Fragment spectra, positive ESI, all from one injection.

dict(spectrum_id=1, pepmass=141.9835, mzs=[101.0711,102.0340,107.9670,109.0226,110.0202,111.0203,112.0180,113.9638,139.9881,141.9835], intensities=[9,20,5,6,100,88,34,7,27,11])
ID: Likely inorganic or metal-containing ion. This scan alone may not settle the call. (p = 0.78).

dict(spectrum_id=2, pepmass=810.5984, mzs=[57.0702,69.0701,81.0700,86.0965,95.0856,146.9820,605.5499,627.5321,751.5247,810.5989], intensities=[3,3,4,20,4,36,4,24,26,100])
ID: Neutral losses: C3H9N to 751.5247. No confident formula. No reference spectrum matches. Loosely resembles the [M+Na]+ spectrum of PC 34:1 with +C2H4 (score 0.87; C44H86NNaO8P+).

dict(spectrum_id=3, pepmass=344.3159, mzs=[70.0652,88.0758,106.0864,283.2633,344.3161], intensities=[7,42,100,15,76], annotation=["C4H8N+","C4H10NO+","C4H12NO2+","C18H35O2+","C20H42NO3+ precursor"])
ID: Likely N,N-bis(2-hydroxyethyl)hexadecanamide, CCCCCCCCCCCCCCCC(=O)N(CCO)CCO or a close isomer (C20H41NO3, [M+H]+). Likely class: Fatty Acyls. (p = 0.78).
Possible structures for C20H41NO3 [M+H]+ (probability): N,N-bis(2-hydroxyethyl)hexadecanamide, CCCCCCCCCCCCCCCC(=O)N(CCO)CCO 0.78 | other 0.22

dict(spectrum_id=4, pepmass=512.4157, mzs=[57.0701,71.0856,85.1012,89.0598,133.0860,177.1123,257.2477,327.2014,495.3894,512.4156], intensities=[17,16,11,61,34,15,10,11,63,100], annotation=["C4H9+","C5H11+","C6H13+","C4H9O2+","C6H13O3+","C8H17O4+","C16H33O2+","C14H31O8+","C26H55O8+","C26H58NO8+ precursor"])
ID: [M+NH4]+ of C26H54O8; a weak lead is Dodecylheptaglycol, CCCCCCCCCCCCOCCOCCOCCOCCOCCOCCOCCO or something close to it. Likely class: Organooxygen compounds. (p = 0.63).
Possible structures for C26H54O8 [M+NH4]+ (probability): Dodecylheptaglycol, CCCCCCCCCCCCOCCOCCOCCOCCOCCOCCOCCO 0.63 | other 0.37

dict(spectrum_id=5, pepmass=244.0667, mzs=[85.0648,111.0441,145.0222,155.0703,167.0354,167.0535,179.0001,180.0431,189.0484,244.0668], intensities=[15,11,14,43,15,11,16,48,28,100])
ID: No confident formula. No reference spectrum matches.

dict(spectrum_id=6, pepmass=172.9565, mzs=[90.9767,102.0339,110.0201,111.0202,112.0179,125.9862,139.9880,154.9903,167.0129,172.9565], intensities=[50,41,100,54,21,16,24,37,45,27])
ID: Likely inorganic or metal-containing ion. This scan alone may not settle the call. (p = 0.78).

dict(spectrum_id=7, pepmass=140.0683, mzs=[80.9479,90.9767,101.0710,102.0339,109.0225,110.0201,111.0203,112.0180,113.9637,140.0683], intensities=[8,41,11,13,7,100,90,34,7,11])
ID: No confident formula. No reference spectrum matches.

dict(spectrum_id=8, pepmass=433.2072, mzs=[55.0545,83.0492,111.0442,127.0755,129.0549,155.0705,173.0811,217.1073,389.1808,433.2070], intensities=[3,7,13,4,2,66,13,11,10,100], annotation=["C4H7+","C5H7O+","C6H7O2+","C7H11O2+","","C8H11O3+","C8H13O4+","C10H17O5+","C18H29O9+","C20H33O10+ precursor"])
ID: [M+H]+ of C20H32O10; best candidate, uncertain: 1,4,7,14,17,20-hexaoxacyclohexacosane-8,13,21,26-tetrone, O=C1CCCCC(=O)OCCOCCOC(=O)CCCCC(=O)OCCOCCO1. Likely class: Carboxylic acids and derivatives. (p = 0.66).
Possible structures for C20H32O10 [M+H]+ (probability): 1,4,7,14,17,20-hexaoxacyclohexacosane-8,13,21,26-tetrone, O=C1CCCCC(=O)OCCOCCOC(=O)CCCCC(=O)OCCOCCO1 0.66 | other 0.34

dict(spectrum_id=9, pepmass=556.4418, mzs=[57.0701,71.0856,85.1013,89.0598,133.0861,177.1123,257.2476,371.2277,539.4158,556.4417], intensities=[16,15,11,59,34,15,9,5,41,100], annotation=["C4H9+","C5H11+","C6H13+","C4H9O2+","C6H13O3+","C8H17O4+","C16H33O2+","C16H35O9+","C28H59O9+","C28H62NO9+ precursor"])
ID: [M+NH4]+ of C28H58O9; a weak lead is Octaethylene glycol monododecyl ether, CCCCCCCCCCCCOCCOCCOCCOCCOCCOCCOCCOCCO or something close to it. Likely class: Organooxygen compounds. (p = 0.55).
Possible structures for C28H58O9 [M+NH4]+ (probability): Octaethylene glycol monododecyl ether, CCCCCCCCCCCCOCCOCCOCCOCCOCCOCCOCCOCCO 0.55 | other 0.45

dict(spectrum_id=10, pepmass=244.1909, mzs=[180.1748,226.1805], intensities=[12,100], annotation=["C12H22N+","C13H24NO2+"])
ID: Ion C13H26NO3+, likely [M+H]+ of C13H25NO3; structure open. (p = 0.88).

dict(spectrum_id=11, pepmass=605.4233, mzs=[341.2662,342.2696,395.2194,396.2227,561.3974,562.4008,563.4034,605.4233], intensities=[47,9,31,7,100,29,6,84], annotation=["C18H38NaO4+","","","","C28H58NaO9+","","","C30H62NaO10+ precursor"])
ID: Likely Polidocanol, CCCCCCCCCCCCOCCOCCOCCOCCOCCOCCOCCOCCOCCO or a close isomer (C30H62O10, [M+Na]+). Likely class: Organooxygen compounds. Another ion of the same compound would help confirm this. (p = 0.88).

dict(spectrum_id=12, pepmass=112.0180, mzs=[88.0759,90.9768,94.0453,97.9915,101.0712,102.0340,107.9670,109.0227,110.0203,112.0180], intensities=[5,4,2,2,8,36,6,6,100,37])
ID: No confident formula. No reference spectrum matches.

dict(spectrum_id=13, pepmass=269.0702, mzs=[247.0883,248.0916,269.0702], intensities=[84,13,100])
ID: Ion formula C14H15NaO2P+; adduct and structure open. Another ion of the same compound would help confirm this.

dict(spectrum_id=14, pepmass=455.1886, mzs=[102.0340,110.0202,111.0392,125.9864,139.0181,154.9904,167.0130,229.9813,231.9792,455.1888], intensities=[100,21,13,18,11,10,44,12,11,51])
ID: No confident formula. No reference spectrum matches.

dict(spectrum_id=15, pepmass=226.1802, mzs=[163.1483,180.1749,226.1803], intensities=[20,43,100], annotation=["C12H19+","C12H22N+","C13H24NO2+ precursor"])
ID: Ion formula C13H24NO2+; adduct and structure open. This scan alone may not settle the call. (p = 0.98).
Possible structures (probability): 13-amino-13-oxotridecanoic acid, NC(=O)CCCCCCCCCCCC(=O)O as [M+H-H2O]+ (in silico) 0.07 | 12-cyanododecanoic acid, N#CCCCCCCCCCCCC(=O)O as [M+H]+ 0.03 | other 0.90
